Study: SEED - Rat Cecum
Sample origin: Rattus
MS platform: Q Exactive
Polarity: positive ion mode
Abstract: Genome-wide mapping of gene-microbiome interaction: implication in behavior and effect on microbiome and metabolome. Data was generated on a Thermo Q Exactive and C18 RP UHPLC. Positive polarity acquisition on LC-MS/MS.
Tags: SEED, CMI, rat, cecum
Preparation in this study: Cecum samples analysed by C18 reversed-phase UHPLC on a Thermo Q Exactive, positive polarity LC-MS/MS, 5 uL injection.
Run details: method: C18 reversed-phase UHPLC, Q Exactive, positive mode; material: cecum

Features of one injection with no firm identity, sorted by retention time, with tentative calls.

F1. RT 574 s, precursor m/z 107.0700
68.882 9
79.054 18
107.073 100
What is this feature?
Best ion formula, uncertain: C4H11O3+. A better scan would help confirm this.

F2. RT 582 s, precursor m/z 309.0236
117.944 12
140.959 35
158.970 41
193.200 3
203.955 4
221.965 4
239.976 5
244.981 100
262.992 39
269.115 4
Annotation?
Reads as inorganic or metal-containing ion. Estimated probability 0.80.

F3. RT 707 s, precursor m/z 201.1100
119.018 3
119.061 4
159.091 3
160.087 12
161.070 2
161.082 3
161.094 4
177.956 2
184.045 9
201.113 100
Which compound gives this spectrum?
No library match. No confident formula. By mass alone: 119.061 C7H7N2+.

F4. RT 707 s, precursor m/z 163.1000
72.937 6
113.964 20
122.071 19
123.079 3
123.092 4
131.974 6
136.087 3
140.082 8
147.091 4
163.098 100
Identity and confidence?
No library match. No confident formula.
